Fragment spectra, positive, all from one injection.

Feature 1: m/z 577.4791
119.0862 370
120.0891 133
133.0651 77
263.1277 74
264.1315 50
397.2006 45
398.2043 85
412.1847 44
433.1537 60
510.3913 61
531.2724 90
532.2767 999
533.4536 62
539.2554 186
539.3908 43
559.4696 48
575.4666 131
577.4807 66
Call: Tentative composition C36H65O5+. Another ion of the same compound would help confirm this. Some main peaks are unassigned, so the spectrum may be mixed. It comes off at 3.0 min.

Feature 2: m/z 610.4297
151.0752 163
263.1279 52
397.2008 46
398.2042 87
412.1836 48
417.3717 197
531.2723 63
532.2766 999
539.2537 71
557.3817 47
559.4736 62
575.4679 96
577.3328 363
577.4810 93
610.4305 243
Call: Composition C34H60NO8+; not identified further. A better scan would help confirm this. Some main peaks are unassigned, so the spectrum may be mixed. It comes off at 3.0 min.

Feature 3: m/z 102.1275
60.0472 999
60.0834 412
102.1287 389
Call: Tentative composition C6H16N+. Some main peaks are unassigned, so the spectrum may be mixed. It comes off at 3.0 min.

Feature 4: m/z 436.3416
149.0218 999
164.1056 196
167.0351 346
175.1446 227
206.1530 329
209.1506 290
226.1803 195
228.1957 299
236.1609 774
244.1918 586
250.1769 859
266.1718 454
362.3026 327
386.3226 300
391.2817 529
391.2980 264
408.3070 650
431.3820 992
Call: Composition C26H46NO4+; not identified further. A better scan would help confirm this. It comes off at 3.0 min.

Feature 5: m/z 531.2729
119.0859 999 C9H11+
133.0645 154 C9H9O+
250.1780 48
263.1274 91 C15H19O4+
307.1168 50 C16H19O6+
397.2008 84 C24H29O5+
411.1814 45 C24H27O6+
431.3822 75
444.3779 72
531.2736 868 precursor
Call: Tentative composition C33H39O6+. Another ion of the same compound would help confirm this. It comes off at 3.1 min.

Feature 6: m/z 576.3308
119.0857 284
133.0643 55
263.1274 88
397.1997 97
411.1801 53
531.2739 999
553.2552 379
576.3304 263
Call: Losses from the precursor: C2H7N to 531.2739. Low-mass fragments fit 119.0857 C9H11+. No confident formula. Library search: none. It comes off at 3.1 min.

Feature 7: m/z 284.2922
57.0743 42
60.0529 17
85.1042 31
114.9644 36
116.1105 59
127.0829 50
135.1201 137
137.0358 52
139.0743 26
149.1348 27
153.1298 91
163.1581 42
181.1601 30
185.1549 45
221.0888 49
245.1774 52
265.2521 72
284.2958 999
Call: Tentative composition C18H38NO+. A better scan would help confirm this. It comes off at 3.1 min.

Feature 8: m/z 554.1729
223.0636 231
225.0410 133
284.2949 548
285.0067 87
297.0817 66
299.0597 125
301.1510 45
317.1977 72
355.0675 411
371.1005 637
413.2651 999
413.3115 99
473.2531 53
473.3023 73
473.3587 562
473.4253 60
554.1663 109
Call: Tentative composition C26H30FN3NaO6S+. A better scan would help confirm this. It comes off at 3.1 min.

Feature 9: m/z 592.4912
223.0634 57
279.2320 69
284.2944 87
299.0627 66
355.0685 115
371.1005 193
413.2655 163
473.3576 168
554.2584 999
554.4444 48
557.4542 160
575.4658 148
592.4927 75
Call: Tentative composition C36H66NO5+. Some main peaks are unassigned, so the spectrum may be mixed. It comes off at 3.1 min.

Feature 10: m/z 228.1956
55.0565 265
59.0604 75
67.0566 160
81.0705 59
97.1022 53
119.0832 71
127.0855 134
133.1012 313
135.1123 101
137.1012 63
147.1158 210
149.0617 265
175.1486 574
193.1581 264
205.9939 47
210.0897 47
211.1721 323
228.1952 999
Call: Composition C13H26NO2+; not identified further. It comes off at 3.1 min.

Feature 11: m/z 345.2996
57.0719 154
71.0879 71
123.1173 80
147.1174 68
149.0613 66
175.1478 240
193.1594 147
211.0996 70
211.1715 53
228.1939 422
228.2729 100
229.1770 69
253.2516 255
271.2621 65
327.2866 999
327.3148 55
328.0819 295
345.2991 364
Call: Tentative composition C20H41O4+. It comes off at 3.1 min.

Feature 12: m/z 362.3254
57.0717 58
71.0873 40
253.2508 227
271.2608 43
327.2880 999 C20H39O3+ (H2O + NH3 lost)
329.2411 106
345.2992 493 C20H41O4+ (NH3 lost)
351.3067 664
362.3262 61 precursor
Call: Likely the lipid MG 17:0 (C20H40O4, [M+NH4]+). It comes off at 3.2 min.

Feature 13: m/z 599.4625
219.1742 999 C15H23O+
220.1768 68
580.3696 45
597.3981 365
597.4440 80
599.4623 577 precursor
Call: Tentative composition C36H64NaO5+. Another ion of the same compound would help confirm this. It comes off at 3.2 min.

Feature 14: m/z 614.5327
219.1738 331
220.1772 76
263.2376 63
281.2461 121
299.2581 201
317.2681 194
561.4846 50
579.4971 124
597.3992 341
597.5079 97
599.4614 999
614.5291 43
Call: Tentative composition C36H72NO6+. Some main peaks are unassigned, so the spectrum may be mixed. It comes off at 3.2 min.

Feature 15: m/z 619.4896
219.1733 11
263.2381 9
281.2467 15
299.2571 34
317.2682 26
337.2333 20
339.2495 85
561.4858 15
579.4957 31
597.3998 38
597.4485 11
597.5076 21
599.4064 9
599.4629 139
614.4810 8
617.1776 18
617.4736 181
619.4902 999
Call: Candidate ion formulas, none certain: C36H68NaO6+, score 0.09. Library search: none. It comes off at 3.2 min.

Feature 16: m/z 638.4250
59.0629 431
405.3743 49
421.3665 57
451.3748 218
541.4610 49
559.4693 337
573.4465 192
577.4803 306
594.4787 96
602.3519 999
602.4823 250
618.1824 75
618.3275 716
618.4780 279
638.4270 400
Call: Tentative composition C36H56N5O5+. Another ion of the same compound would help confirm this. Some main peaks are unassigned, so the spectrum may be mixed. It comes off at 3.2 min.

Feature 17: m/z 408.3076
81.0196 65
149.0233 164 C8H5O3+
164.1042 41
178.1204 52
192.1356 40
206.1509 61
220.1665 54
221.1746 98 C11H25O4+
236.1620 243
250.1776 526
266.1731 141
362.3027 114
367.2819 999 C22H39O4+ (C2H3N lost)
391.2835 63 C24H39O4+ (NH3 lost)
408.3082 241 precursor
Call: Tentative composition C24H42NO4+. A better scan would help confirm this. It comes off at 3.3 min.
Chance of each structure for C24H38O4 [M+NH4]+: Bis(2-ethylhexyl) terephthalate, CCCCC(CC)COC(=O)c1ccc(C(=O)OCC(CC)CCCC)cc1 0.26 | bis(2-ethylhexyl) benzene-1,3-dicarboxylate, CCCCC(CC)COC(=O)c1cccc(C(=O)OCC(CC)CCCC)c1 0.06 | dioctyl benzene-1,4-dicarboxylate, CCCCCCCCOC(=O)c1ccc(C(=O)OCCCCCCCC)cc1 0.04 | bis(6-methylheptyl) benzene-1,3-dicarboxylate, CC(C)CCCCCOC(=O)c1cccc(C(=O)OCCCCCC(C)C)c1 0.03 | other 0.61

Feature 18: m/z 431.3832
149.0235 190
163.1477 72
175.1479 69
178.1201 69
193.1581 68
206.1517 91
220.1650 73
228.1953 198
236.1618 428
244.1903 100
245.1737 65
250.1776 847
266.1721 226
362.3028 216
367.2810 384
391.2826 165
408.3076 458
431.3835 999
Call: Low-mass fragments fit 163.1477 C12H19+. No confident formula. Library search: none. It comes off at 3.3 min.

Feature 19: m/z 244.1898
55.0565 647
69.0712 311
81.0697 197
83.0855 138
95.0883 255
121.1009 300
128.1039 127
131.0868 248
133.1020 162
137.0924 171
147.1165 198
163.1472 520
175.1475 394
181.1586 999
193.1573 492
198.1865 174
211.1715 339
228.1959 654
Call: Low-mass fragments fit 83.0855 C6H11+, 81.0697 C6H9+. No confident formula. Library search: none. It comes off at 3.3 min.

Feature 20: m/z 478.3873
88.1123 350 C5H14N+
284.2362 123
284.2941 999 C18H38NO+
478.3897 148 precursor
Call: Tentative composition C29H52NO4+. Likely class: Steroids and steroid derivatives. It comes off at 3.4 min.

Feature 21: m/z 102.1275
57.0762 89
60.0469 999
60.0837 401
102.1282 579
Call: Tentative composition C6H16N+. Some main peaks are unassigned, so the spectrum may be mixed. It comes off at 3.5 min.

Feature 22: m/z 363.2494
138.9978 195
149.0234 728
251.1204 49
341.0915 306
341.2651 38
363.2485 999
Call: Tentative composition C20H36NaO4+. It comes off at 3.5 min.

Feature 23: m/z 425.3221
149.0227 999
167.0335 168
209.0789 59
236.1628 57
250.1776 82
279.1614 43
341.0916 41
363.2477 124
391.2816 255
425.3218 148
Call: Tentative composition C23H46NaO5+. Another ion of the same compound would help confirm this. It comes off at 3.5 min.

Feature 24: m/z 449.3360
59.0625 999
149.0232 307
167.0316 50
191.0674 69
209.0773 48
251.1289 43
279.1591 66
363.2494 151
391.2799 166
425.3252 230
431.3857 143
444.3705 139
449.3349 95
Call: Composition C26H45N2O4+; not identified further. Another ion of the same compound would help confirm this. Some main peaks are unassigned, so the spectrum may be mixed. It comes off at 3.5 min.

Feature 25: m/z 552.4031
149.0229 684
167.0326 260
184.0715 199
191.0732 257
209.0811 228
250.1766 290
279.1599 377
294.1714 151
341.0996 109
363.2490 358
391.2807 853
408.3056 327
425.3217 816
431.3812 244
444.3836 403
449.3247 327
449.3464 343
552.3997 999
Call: Tentative composition C28H59NO7P+. A better scan would help confirm this. It comes off at 3.5 min.

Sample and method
Sample origin: Homo sapiens
Material: plasma
Project: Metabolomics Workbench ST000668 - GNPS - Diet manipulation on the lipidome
Keywords: Metabolomics Workbench, ST000668, MS analysis
Repository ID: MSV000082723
